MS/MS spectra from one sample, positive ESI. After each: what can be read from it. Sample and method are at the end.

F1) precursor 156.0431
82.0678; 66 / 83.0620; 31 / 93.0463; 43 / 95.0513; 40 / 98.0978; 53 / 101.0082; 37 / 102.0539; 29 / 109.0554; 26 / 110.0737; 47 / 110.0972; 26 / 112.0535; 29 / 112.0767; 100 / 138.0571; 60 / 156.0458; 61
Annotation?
Neutral losses: CO2 to 112.0535. RT 14 s.

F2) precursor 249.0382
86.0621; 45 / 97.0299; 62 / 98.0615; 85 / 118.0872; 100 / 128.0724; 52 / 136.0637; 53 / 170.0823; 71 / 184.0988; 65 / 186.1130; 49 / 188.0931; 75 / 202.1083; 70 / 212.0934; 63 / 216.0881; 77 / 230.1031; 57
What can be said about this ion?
By mass alone: 98.0615 C5H8NO+, 97.0299 C5H5O2+. RT 16 s.

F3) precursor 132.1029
67.0575; 4 / 69.0662; 4 / 84.0453; 20 [C4H6NO+] / 84.0826; 56 / 85.0861; 6 / 86.0978; 100 [C5H12N+] / 87.1018; 4 / 130.0844; 4
What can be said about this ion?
[M+H]+ of C6H13NO2; probably Isoleucine, CCC(C)C(N)C(=O)O or a near isomer. This scan alone may not settle the call. (p = 0.76). RT 21 s.
Candidates for C6H13NO2 [M+H]+, with the chance of each: Isoleucine, CCC(C)C(N)C(=O)O, p=0.76; not listed, p=0.24

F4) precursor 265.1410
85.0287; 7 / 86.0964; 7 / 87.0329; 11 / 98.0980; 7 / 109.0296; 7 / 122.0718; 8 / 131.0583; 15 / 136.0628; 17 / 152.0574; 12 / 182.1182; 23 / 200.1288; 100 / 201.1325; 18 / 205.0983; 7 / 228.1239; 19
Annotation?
By mass alone: 86.0964 C5H12N+, 85.0287 C4H5O2+. RT 29 s.

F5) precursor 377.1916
128.0697; 9 / 138.0549; 17 [C7H8NO2+] / 147.0426; 13 / 150.0909; 40 / 196.0624; 9 [C9H10NO4+] / 198.1107; 19 / 199.1184; 9 / 216.1236; 100 [C10H18NO4+] / 217.1279; 10 / 234.1315; 9 / 293.1508; 27 [C15H21N2O4+] / 295.1671; 10 [C15H23N2O4+] / 341.1709; 30 [C16H25N2O6+] / 359.1804; 12
What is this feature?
Best ion formula, uncertain: C16H29N2O8+. This spectrum alone may not be enough to confirm it. (p = 0.51). RT 39 s.

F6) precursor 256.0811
106.0648; 5 [C7H8N+] / 124.0400; 100 [C6H6NO2+] / 125.0465; 10 / 128.0715; 13 [C6H10NO2+] / 131.0026; 16 / 137.0979; 8 / 147.0321; 5 / 149.0140; 9 / 149.0583; 6 / 150.9683; 5 / 158.0625; 5 / 162.0964; 10 / 179.1120; 5 / 217.0118; 6
What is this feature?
Tentatively ribosylnicotinic acid, O=C([O-])c1ccc[n+](C2OC(CO)C(O)C2O)c1 (C11H13NO6, [M+H]+). (p = 0.52). RT 45 s.

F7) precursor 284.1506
105.0708; 100 [C8H9+] / 106.0739; 16 / 107.0495; 5 [C7H7O+] / 112.9929; 6 / 116.0735; 5 / 123.0821; 7 [C8H11O+] / 134.0983; 21 / 137.0602; 5 [C8H9O2+] / 149.0136; 7 / 219.0387; 5 / 248.1286; 12 [C14H18NO3+] / 249.1319; 7 / 266.1398; 35 [C14H20NO4+] / 267.1437; 10
Best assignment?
Ion C14H22NO5+, likely [M+H]+ of C14H21NO5; structure open. This scan alone may not settle the call. (p = 0.82). RT 48 s.

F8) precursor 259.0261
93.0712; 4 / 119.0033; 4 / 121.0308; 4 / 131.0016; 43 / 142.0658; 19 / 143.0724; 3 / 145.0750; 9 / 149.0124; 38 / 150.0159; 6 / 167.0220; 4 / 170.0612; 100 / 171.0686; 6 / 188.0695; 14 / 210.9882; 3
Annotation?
Likely metal adduct ion. This scan alone may not settle the call. (p = 0.80). RT 120 s.

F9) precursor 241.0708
105.0710; 18 [C8H9+] / 107.0502; 100 [C7H7O+] / 108.0523; 6 / 115.0542; 6 [C9H7+] / 131.0508; 9 [C9H7O+] / 133.0656; 33 [C9H9O+] / 134.0694; 3 / 135.0471; 3 / 143.0491; 5 [C10H7O+] / 159.0453; 9 [C10H7O2+] / 161.0607; 29 [C10H9O2+] / 171.0574; 11 / 177.0548; 5 [C10H9O3+] / 187.0372; 4
Which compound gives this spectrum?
Tentatively Eucomic acid, O=C(O)CC(O)(Cc1ccc(O)cc1)C(=O)O (C11H12O6, [M+H]+). Likely class: Phenylpropanoic acids. (p = 0.61). RT 135 s.
Candidates for C11H12O6 [M+H]+, with the chance of each: Eucomic acid, O=C(O)CC(O)(Cc1ccc(O)cc1)C(=O)O, p=0.61; 2-hydroxy-2-[2-(4-hydroxyphenyl)ethyl]propanedioic acid, O=C(O)C(O)(CCc1ccc(O)cc1)C(=O)O, p=0.04; O=C(O)C(Cc1ccc(O)c(CO)c1)C(=O)O, p=0.03; not listed, p=0.32

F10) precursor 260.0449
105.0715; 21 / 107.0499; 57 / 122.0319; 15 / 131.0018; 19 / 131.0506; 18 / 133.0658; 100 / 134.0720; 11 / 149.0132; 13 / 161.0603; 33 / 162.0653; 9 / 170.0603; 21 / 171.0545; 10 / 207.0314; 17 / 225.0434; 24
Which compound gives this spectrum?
Neutral losses: C5H7NO3 to 131.0018. RT 138 s.

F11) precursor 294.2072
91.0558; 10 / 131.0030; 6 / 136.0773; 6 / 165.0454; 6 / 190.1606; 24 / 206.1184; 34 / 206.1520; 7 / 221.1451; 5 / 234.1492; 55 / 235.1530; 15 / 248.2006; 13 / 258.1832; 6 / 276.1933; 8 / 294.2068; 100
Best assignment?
Tentative formulas, best first: C17H28NO3+, score 0.93. Top candidate: [M+H]+ of C17H27NO3. Under C17H28NO3+: peaks explained: 234.1492 C14H20NO2+, 206.1184 C12H16NO2+, 190.1606 C13H20N+, 136.0773 C8H10NO+. RT 140 s.

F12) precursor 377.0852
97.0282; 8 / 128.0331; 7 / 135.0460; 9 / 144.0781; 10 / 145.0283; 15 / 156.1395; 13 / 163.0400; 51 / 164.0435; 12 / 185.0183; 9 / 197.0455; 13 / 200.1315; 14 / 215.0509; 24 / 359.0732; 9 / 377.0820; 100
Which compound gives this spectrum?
Tentative formulas, best first: C14H21N2O6S2+, score 0.12. By mass alone: 156.1395 C9H18NO+. RT 147 s.

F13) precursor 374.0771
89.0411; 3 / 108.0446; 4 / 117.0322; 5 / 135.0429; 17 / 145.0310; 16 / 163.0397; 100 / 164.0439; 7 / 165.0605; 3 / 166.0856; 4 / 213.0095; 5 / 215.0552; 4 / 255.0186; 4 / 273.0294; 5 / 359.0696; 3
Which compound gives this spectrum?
Unknown. RT 148 s.

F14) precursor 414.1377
97.0289; 10 [C5H5O2+] / 120.0439; 15 / 131.0042; 8 / 135.0449; 11 [C8H7O2+] / 136.0620; 15 [C4H10NO4+] / 162.0403; 10 [C5H8NO5+] / 163.0394; 15 [C9H7O3+] / 270.0953; 9 [C10H17NNaO6+] / 325.1252; 20 / 329.0847; 67 [C12H18NaO9+] / 330.0890; 9 / 352.1373; 15 [C15H23NNaO7+] / 387.1254; 47 / 414.1384; 100 [C16H25NNaO10+ (precursor)]
Which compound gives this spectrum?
Best ion formula, uncertain: C16H25NNaO10+. This ion alone may not settle the call. (p = 0.76). RT 153 s.

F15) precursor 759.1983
303.0509; 100 [C15H11O7+] / 304.0542; 18 / 305.0543; 4 / 465.1026; 24 [C21H21O12+] / 466.1067; 6
What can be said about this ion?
Tentatively O=c1c(OC2OC(CO)C(O)C(O)C2OC2OCC(O)C(O)C2O)c(-c2ccc(O)c(O)c2)oc2cc(OC3OC(CO)C(O)C(O)C3O)cc(O)c12 or a related isomer (C32H38O21, [M+H]+). (p = 0.53). RT 156 s.
Candidates for C32H38O21 [M+H]+, with the chance of each: O=c1c(OC2OC(CO)C(O)C(O)C2OC2OCC(O)C(OC3OC(CO)C(O)C(O)C3O)C2O)c(-c2ccc(O)c(O)c2)oc2cc(O)cc(O)c12, p=0.07; O=c1c(OC2OC(CO)C(O)C(O)C2OC2OCC(O)C(O)C2O)c(-c2ccc(O)c(O)c2)oc2cc(OC3OC(CO)C(O)C(O)C3O)cc(O)c12, p=0.04; not listed, p=0.89

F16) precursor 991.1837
287.0565; 100 [C15H11O6+] / 288.0616; 19 / 289.0598; 3 / 411.2012; 4 [C21H31O8+] / 463.0904; 14 [C21H19O12+] / 464.0938; 6 / 465.1042; 7 [C21H21O12+] / 639.1184; 48 / 640.1207; 26 / 641.1271; 5 / 781.1663; 8 [C37H33O19+] / 815.1422; 16 [C29H35O27+] / 991.1770; 19
Which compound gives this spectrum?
Ion C39H43O30+, likely [M+H]+ of C39H42O30; structure open. Likely class: Flavonoids. (p = 0.88). RT 157 s.

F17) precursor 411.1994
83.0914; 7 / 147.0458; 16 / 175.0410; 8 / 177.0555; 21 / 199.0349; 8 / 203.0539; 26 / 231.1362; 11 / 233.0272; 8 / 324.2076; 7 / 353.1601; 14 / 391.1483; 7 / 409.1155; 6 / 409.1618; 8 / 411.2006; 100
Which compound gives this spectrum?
Neutral losses: C6H12O6 to 231.1362. RT 159 s.

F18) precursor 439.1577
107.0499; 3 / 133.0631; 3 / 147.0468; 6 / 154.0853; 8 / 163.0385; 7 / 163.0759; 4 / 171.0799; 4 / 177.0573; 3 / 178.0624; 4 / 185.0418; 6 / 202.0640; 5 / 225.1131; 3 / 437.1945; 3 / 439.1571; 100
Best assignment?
Best ion formula, uncertain: C19H28NaO10+. This scan alone may not settle the call. RT 161 s.

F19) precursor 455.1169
127.0390; 3 [C6H7O3+] / 149.0218; 10 [C6H6NaO3+] / 185.0432; 7 [C6H10NaO5+] / 267.0852; 4 [C11H16NaO6+] / 269.0645; 3 [C10H14NaO7+] / 311.0746; 8 [C12H16NaO8+] / 329.0842; 30 [C12H18NaO9+] / 330.0881; 7 / 353.0853; 5 [C14H18NaO9+] / 393.1151; 11 / 394.1219; 3 / 395.0953; 11 [C16H20NaO10+] / 396.1004; 3 / 455.1171; 100 [C18H24NaO12+ (precursor)]
Best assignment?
Tentatively Licoagroside B, Cc1occc(=O)c1OC1OC(COC(=O)CC(C)(O)CC(=O)O)C(O)C(O)C1O or a related isomer (C18H24O12, [M+Na]+). Likely class: Saccharolipids. (p = 0.70). RT 163 s.
Candidates for C18H24O12 [M+Na]+, with the chance of each: Licoagroside B, Cc1occc(=O)c1OC1OC(COC(=O)CC(C)(O)CC(=O)O)C(O)C(O)C1O, p=0.70; not listed, p=0.30

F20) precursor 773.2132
85.0307; 3 / 287.0516; 2 / 302.9898; 2 / 303.0515; 100 [C15H11O7+] / 304.0534; 24 / 317.0675; 4 / 465.1013; 37 / 466.1099; 10
Identity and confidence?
Ion C33H41O21+, likely [M+H]+ of C33H40O21; structure open. Likely class: Flavonoids. (p = 0.97). RT 168 s.
Candidates for C33H40O21 [M+H]+, with the chance of each: CC1OC(OC2C(Oc3c(-c4ccc(O)c(O)c4)oc4cc(OC5OC(CO)C(O)C(O)C5O)cc(O)c4c3=O)OC(CO)C(O)C2O)C(O)C(O)C1O, p=0.08; CC1OC(OCC2OC(Oc3c(-c4ccc(O)cc4)oc4cc(O)c(OC5OC(CO)C(O)C(O)C5O)c(O)c4c3=O)C(O)C(O)C2O)C(O)C(O)C1O, p=0.04; CC1OC(OCC2OC(Oc3cc(O)c4c(=O)c(OC5OC(CO)C(O)C(O)C5O)c(-c5ccc(O)c(O)c5)oc4c3)C(O)C(O)C2O)C(O)C(O)C1O, p=0.03; not listed, p=0.85

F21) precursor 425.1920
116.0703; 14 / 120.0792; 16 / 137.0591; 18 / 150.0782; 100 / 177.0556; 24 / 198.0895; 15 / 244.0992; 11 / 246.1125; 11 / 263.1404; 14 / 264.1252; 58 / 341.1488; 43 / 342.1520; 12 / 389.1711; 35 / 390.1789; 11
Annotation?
Neutral losses: 2 H2O to 389.1711, C6H10O5 to 263.1404. By mass alone: 116.0703 C5H10NO2+. RT 168 s.

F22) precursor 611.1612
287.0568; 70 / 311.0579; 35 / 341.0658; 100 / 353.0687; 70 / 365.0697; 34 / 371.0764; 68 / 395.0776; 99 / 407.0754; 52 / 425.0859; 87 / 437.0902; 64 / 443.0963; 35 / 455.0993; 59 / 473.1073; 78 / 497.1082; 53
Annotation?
Composition C27H31O16+; not identified further. RT 169 s.

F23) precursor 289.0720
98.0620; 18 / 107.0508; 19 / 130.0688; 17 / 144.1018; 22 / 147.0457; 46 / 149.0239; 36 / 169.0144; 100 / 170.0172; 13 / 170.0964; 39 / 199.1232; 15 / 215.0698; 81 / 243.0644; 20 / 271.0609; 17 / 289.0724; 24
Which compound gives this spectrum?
Composition C15H13O6+; not identified further. RT 170 s.

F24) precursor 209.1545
79.0559; 44 / 91.0556; 72 [C7H7+] / 93.0713; 50 [C7H9+] / 95.0507; 29 / 105.0711; 68 [C8H9+] / 107.0496; 24 [C7H7O+] / 107.0866; 81 [C8H11+] / 109.0667; 36 / 117.0705; 26 / 121.0645; 30 [C8H9O+] / 121.1017; 24 [C9H13+] / 131.0868; 100 [C10H11+] / 145.1034; 29 / 149.0974; 53 [C10H13O+]
What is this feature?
Ion C13H21O2+, likely [M+H]+ of C13H20O2; structure open. (p = 0.84). RT 176 s.

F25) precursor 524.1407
97.0295; 100 [C5H5O2+] / 98.0331; 5 / 106.0299; 15 [C6H4NO+] / 124.0399; 17 [C6H6NO2+] / 131.0514; 12 / 196.0633; 4 / 207.0689; 4 / 220.0604; 37 [C11H10NO4+] / 221.0637; 6 / 238.0711; 10 [C11H12NO5+] / 254.0670; 26 [C11H12NO6+] / 256.0816; 6 [C11H14NO6+] / 295.1142; 5 [C22H15O+] / 370.1133; 12
What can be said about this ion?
Ion C23H26NO13+, likely [M+H]+ of C23H25NO13; structure open. (p = 0.85). RT 177 s.
Candidates for C23H25NO13 [M+H]+, with the chance of each: O=C(OCC1(O)COC(OC2C(Oc3ccc(O)c(C(=O)O)c3)OCC(O)C2O)C1O)c1cccnc1 (in silico), p=0.19; not listed, p=0.81

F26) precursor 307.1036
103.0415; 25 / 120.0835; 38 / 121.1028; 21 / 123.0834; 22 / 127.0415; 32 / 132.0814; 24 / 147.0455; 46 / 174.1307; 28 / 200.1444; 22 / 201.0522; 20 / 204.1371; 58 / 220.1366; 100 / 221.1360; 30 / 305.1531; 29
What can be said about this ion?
No confident match or formula. RT 181 s.

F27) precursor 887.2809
85.0292; 3 / 129.0562; 5 [C6H9O3+] / 147.0667; 3 / 287.0561; 100 [C15H11O6+] / 288.0596; 16 / 289.0603; 2 / 433.1139; 48 [C21H21O10+] / 434.1169; 11 / 595.1654; 4 [C27H31O15+]
Identity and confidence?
Tentatively Astrasikokioside I, CC1OC(OCC2OC(Oc3c(-c4ccc(O)cc4)oc4cc(OC5OC(C)C(O)C(O)C5O)cc(O)c4c3=O)C(OC3OC(C)C(O)C(O)C3O)C(O)C2O)C(O)C(O)C1O or a related isomer (C39H50O23, [M+H]+). Likely class: Flavonoids. (p = 0.53). RT 182 s.
Candidates for C39H50O23 [M+H]+, with the chance of each: Astrasikokioside I, CC1OC(OCC2OC(Oc3c(-c4ccc(O)cc4)oc4cc(OC5OC(C)C(O)C(O)C5O)cc(O)c4c3=O)C(OC3OC(C)C(O)C(O)C3O)C(O)C2O)C(O)C(O)C1O, p=0.18; Kaempferol 3-isorhamninoside-7-rhamnoside, CC1OC(Oc2cc(O)c3c(=O)c(OC4OC(COC5OC(C)C(OC6OC(C)C(O)C(O)C6O)C(O)C5O)C(O)C(O)C4O)c(-c4ccc(O)cc4)oc3c2)C(O)C(O)C1O, p=0.07; CC1OC(Oc2cc(O)c3c(=O)c(OC4OC(COC5OC(C)C(O)C(O)C5OC5OC(C)C(O)C(O)C5O)C(O)C(O)C4O)c(-c4ccc(O)cc4)oc3c2)C(O)C(O)C1O, p=0.05; not listed, p=0.70

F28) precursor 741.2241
85.0297; 2 / 287.0561; 100 [C15H11O6+] / 288.0596; 17 / 289.0613; 2 / 433.1133; 17 [C21H21O10+] / 434.1169; 5
Best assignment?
Tentatively CC1OC(Oc2c(-c3ccc(O)cc3)oc3cc(OC4OC(CO)C(O)C(O)C4OC4OC(C)C(O)C(O)C4O)cc(O)c3c2=O)C(O)C(O)C1O or a related isomer (C33H40O19, [M+H]+). Likely class: Flavonoids. (p = 0.53). RT 184 s.
Candidates for C33H40O19 [M+H]+, with the chance of each: CC1OC(Oc2cc(O)c3c(=O)c(OC4OC(C)C(O)C(O)C4OC4OC(CO)C(O)C(O)C4O)c(-c4ccc(O)cc4)oc3c2)C(O)C(O)C1O, p=0.13; CC1OC(Oc2cc(O)c3c(=O)c(OC4OC(C)C(OC5OC(CO)C(O)C(O)C5O)C(O)C4O)c(-c4ccc(O)cc4)oc3c2)C(O)C(O)C1O, p=0.13; Kaempferol-3-Glucoside-2''-Rhamnoside-7-Rhamnoside, CC1OC(Oc2cc(O)c3c(=O)c(OC4OC(CO)C(O)C(O)C4OC4OC(C)C(O)C(O)C4O)c(-c4ccc(O)cc4)oc3c2)C(O)C(O)C1O, p=0.08; CC1OC(Oc2c(-c3ccc(O)cc3)oc3cc(OC4OC(CO)C(O)C(O)C4OC4OC(C)C(O)C(O)C4O)cc(O)c3c2=O)C(O)C(O)C1O, p=0.08; not listed, p=0.58

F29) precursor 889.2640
129.0561; 3 / 145.0507; 2 / 147.0675; 2 / 287.0563; 100 [C15H11O6+] / 288.0589; 16 / 289.0645; 2 / 433.1127; 34 [C21H21O10+] / 434.1159; 9 / 435.1262; 2 / 449.1085; 2 / 595.1677; 6 [C27H31O15+]
Identity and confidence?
Tentatively CC1OC(OCC2OC(Oc3c(-c4ccc(O)cc4)oc4cc(OC5OC(CO)C(O)C(O)C5O)cc(O)c4c3=O)C(OC3OCC(O)C(O)C3O)C(O)C2O)C(O)C(O)C1O or a related isomer (C38H48O24, [M+H]+). Likely class: Flavonoids. (p = 0.52). RT 184 s.

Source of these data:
Organism or sample type: Ceratotherium simum simum
Instrument: maXis
Study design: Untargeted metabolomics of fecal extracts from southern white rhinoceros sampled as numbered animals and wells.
Sample metadata: extract: methanol; method: C18 RP-UHPLC, positive mode, Bruker maXis Impact; material: feces
Data set: SD Zoo - TheWilds - Maxis
Accession: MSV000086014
